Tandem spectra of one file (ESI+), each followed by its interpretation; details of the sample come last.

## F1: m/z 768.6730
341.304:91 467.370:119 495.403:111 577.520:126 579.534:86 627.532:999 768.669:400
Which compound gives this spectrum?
Ion formula probably C46H90NO7+. A better scan would help confirm this. RT 8.8 min.

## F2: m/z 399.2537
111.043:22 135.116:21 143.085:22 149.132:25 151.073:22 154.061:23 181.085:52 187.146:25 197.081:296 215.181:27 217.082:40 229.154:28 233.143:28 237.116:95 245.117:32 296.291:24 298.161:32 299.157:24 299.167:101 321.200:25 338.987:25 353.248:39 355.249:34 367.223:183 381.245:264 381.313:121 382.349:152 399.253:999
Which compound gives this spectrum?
Ion formula probably C25H35O4+. RT 8.8 min.

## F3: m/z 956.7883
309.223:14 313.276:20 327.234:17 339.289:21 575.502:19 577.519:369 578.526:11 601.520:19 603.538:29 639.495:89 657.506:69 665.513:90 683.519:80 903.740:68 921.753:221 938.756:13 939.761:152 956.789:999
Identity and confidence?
Ion formula probably C59H106NO8+. RT 8.9 min.
Assigned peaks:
- 956.789 = precursor
- 939.761 = C59H103O8+ (loss of NH3)
- 921.753 = C59H101O7+ (loss of H2O + NH3)
- 903.740 = C59H99O6+ (loss of 2 H2O + NH3)
- 657.506 = C41H69O6+
- 639.495 = C41H67O5+
- 603.538 = C39H71O4+
- 601.520 = C39H69O4+
- 577.519 = C37H69O4+
- 575.502 = C37H67O4+
- 339.289 = C21H39O3+
- 327.234 = C22H31O2+

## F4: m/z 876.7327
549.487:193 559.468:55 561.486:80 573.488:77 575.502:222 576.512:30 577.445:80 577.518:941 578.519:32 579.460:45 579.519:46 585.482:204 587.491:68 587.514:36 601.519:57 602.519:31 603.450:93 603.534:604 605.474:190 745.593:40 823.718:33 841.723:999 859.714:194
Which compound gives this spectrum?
Ion formula probably C53H98NO8+. A better scan would help confirm this. RT 9.0 min.
Assigned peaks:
- 605.474 = C37H65O6+
- 603.534 = C39H71O4+
- 601.519 = C39H69O4+
- 587.491 = C34H67O7+
- 579.460 = C35H63O6+
- 577.518 = C37H69O4+
- 577.445 = C35H61O6+
- 575.502 = C37H67O4+
- 573.488 = C37H65O4+
- 561.486 = C36H65O4+
- 549.487 = C35H65O4+

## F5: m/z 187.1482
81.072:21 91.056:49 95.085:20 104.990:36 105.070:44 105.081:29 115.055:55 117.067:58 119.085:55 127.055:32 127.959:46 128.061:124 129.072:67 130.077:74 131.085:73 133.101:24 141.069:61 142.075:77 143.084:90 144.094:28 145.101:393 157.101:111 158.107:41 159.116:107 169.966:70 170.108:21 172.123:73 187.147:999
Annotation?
Ion formula probably C14H19+. This spectrum alone may not be enough to confirm it. RT 9.0 min.

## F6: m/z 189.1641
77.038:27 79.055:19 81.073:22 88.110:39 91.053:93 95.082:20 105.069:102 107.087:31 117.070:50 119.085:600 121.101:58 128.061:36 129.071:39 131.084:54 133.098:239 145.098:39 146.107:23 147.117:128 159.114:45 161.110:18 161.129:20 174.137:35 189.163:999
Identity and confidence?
The ion is C14H21+. A better scan would help confirm this. RT 9.0 min.
Assigned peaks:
- 189.163 = precursor
- 147.117 = C11H15+ (loss of C3H6)
- 121.101 = C9H13+ (loss of C5H8)
- 119.085 = C9H11+ (loss of C5H10)
- 117.070 = C9H9+ (loss of C5H12)
- 105.069 = C8H9+ (loss of C6H12)
- 77.038 = C6H5+

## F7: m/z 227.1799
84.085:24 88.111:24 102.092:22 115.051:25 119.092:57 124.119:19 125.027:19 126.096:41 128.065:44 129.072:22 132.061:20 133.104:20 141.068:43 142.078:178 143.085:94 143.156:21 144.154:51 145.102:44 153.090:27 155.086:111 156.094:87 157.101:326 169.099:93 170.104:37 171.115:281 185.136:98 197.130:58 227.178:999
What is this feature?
Ion formula probably C17H23+. A better scan would help confirm this. RT 9.0 min.
Assigned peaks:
- 227.178 = precursor
- 157.101 = C12H13+ (loss of C5H10)
- 156.094 = C12H12+•
- 155.086 = C12H11+ (loss of C5H12)
- 145.102 = C11H13+ (loss of C6H10)
- 143.085 = C11H11+ (loss of C6H12)
- 142.078 = C11H10+•

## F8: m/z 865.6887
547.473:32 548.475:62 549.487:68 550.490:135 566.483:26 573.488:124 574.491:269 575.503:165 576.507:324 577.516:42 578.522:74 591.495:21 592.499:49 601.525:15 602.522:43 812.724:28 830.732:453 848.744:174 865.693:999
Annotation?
The ion is C53H94NaO7+. Class: Glycerolipids. This ion alone may not settle the call. RT 9.0 min.
Assigned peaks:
- 865.693 = precursor
- 591.495 = C35H68NaO5+

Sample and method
Sample origin: Mus musculus
This injection: method: QTOF positive mode; genotype: wild type; material: liver; medium: high fat diet for 10 weeks
Title: Metabolomics Workbench ST000683 - GNPS - Untargeted Lipidomics for hepatic lipid profile wild type versus knockout
Keywords: Metabolomics Workbench, ST000683, MS analysis
